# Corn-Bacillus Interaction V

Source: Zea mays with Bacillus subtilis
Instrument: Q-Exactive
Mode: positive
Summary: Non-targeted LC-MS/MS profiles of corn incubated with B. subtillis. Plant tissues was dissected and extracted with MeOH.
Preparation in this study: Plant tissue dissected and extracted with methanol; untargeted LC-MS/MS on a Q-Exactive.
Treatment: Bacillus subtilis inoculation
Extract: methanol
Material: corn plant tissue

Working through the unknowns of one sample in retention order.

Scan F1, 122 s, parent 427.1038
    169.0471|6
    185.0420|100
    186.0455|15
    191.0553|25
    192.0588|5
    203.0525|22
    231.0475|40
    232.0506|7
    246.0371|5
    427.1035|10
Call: Tentative composition C16H21NNaO11+. What was isolated is the M+1 isotope of that ion. Estimated probability 0.58.

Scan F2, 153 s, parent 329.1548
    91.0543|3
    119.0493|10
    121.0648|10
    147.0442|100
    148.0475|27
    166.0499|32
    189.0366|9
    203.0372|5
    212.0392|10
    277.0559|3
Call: Tentative composition C14H26NaO7+. This scan alone may not settle the call. Estimated probability 0.69.
Peaks: 119.0493 = C8H7O+; 121.0648 = C8H9O+; 147.0442 = C9H7O2+; 189.0366 = C5H10NaO6+

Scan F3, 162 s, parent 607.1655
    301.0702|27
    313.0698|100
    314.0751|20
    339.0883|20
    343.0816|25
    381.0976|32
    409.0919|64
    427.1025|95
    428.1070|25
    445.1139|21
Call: Likely formula C28H30O15 ([M+H]+, ion C28H31O15+). Estimated probability 0.83.
Peaks: 301.0702 = C16H13O6+; 313.0698 = C17H13O6+; 339.0883 = C19H15O6+; 343.0816 = C18H15O7+; 381.0976 = C21H17O7+; 409.0919 = C22H17O8+; 427.1025 = C22H19O9+; 445.1139 = C22H21O10+

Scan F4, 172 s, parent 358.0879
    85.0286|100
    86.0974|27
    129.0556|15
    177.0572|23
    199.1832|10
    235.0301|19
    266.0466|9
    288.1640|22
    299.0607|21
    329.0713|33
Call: Low-mass fragments fit 129.0556 C6H9O3+, 86.0974 C5H12N+, 85.0286 C4H5O2+. Often a marker: 86.0974 (leucine or isoleucine immonium); isomers are possible.

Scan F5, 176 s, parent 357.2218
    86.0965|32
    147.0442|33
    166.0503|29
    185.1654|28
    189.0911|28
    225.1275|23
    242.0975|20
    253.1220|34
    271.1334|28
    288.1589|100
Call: Low-mass fragments fit 86.0965 C5H12N+. Often a marker: 86.0965 (leucine or isoleucine immonium); isomers are possible.

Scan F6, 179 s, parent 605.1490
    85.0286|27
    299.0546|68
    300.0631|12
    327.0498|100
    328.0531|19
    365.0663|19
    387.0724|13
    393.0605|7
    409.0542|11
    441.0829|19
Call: Likely formula C28H28O15 ([M+H]+, ion C28H29O15+). Estimated probability 0.89.
Peaks: 85.0286 = C4H5O2+; 299.0546 = C16H11O6+; 300.0631 = C16H12O6+•; 327.0498 = C17H11O7+; 365.0663 = C20H13O7+; 387.0724 = C19H15O9+; 393.0605 = C21H13O8+; 409.0542 = C21H13O9+; 441.0829 = C22H17O10+
Possible structures for C28H28O15 [M+H]+ (probability): 8-demethyl-8-rhamnosyl-tetracenomycin C, COC(=O)c1c(OC2OC(C)C(O)C(O)C2O)cc2cc3c(c(O)c2c1C)C(=O)C1(O)C(=O)C=C(OC)C(O)C1(O)C3=O: 44%; none of these: 56%

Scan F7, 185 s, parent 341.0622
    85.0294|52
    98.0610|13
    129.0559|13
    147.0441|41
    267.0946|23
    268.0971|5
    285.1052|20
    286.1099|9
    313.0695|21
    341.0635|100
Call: Low-mass fragments fit 98.0610 C5H8NO+, 85.0294 C4H5O2+.

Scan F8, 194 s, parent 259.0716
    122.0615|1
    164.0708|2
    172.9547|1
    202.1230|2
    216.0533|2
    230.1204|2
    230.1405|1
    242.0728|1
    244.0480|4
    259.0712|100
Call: Tentative composition C13H11N2O4+.

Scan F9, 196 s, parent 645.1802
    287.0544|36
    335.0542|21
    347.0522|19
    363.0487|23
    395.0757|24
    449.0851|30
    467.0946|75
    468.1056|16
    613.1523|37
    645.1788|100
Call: Tentative composition C29H34NaO15+. Estimated probability 0.51.
Peaks: 347.0522 = C18H12NaO6+; 363.0487 = C18H12NaO7+; 449.0851 = C22H18NaO9+; 467.0946 = C22H20NaO10+; 613.1523 = C28H30NaO14+ loss of CH4O; 645.1788 = precursor

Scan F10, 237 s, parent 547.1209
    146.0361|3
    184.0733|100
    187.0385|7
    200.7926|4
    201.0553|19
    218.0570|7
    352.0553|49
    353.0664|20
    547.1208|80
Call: Ranked ion formulas (unconfirmed): C22H28O14P+ 0.14; C27H24NaO11+ 0.13.

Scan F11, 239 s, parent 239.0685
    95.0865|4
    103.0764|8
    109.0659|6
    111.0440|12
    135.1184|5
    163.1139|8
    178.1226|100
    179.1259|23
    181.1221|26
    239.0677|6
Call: Tentative composition C13H12NaO3+. This ion alone may not settle the call. Some main peaks are unassigned, so the spectrum may be mixed.

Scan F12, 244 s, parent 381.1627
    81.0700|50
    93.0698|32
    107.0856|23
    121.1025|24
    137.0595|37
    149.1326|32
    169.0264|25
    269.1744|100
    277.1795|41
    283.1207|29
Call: Low-mass fragments fit 149.1326 C11H17+, 107.0856 C8H11+, 93.0698 C7H9+, 81.0700 C6H9+.

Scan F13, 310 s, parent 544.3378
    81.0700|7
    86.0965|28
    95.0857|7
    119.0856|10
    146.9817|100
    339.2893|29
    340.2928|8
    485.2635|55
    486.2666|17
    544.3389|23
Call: Likely the lipid LPC 18:1 (C26H52NO7P, [M+Na]+). Estimated probability 0.89.
Peaks: 81.0700 = C6H9+; 86.0965 = C5H12N+; 95.0857 = C7H11+; 119.0856 = C9H11+; 146.9817 = C2H5NaO4P+; 339.2893 = C21H39O3+; 485.2635 = C23H43NaO7P+ loss of C3H9N; 544.3389 = precursor

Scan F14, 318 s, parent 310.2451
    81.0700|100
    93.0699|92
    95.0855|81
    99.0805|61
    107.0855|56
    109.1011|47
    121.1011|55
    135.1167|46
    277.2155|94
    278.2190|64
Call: Ion formula C19H33O3+; adduct and structure open. What was isolated is the M+1 isotope of that ion. Estimated probability 0.92.

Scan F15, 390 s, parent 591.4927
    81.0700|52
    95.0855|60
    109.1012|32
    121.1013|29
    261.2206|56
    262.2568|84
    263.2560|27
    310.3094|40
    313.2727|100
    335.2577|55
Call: Tentative composition C35H68NaO5+. This spectrum alone may not be enough to confirm it. Estimated probability 0.54.
Peaks: 81.0700 = C6H9+; 95.0855 = C7H11+; 109.1012 = C8H13+; 121.1013 = C9H13+; 261.2206 = C18H29O+; 313.2727 = C19H37O3+; 335.2577 = C19H36NaO3+

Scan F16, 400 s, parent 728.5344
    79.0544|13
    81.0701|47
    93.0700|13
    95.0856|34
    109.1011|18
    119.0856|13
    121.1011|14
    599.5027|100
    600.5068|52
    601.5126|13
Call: Low-mass fragments fit 121.1011 C9H13+, 119.0856 C9H11+, 109.1011 C8H13+, 95.0856 C7H11+, 93.0700 C7H9+, 81.0701 C6H9+, 79.0544 C6H7+.
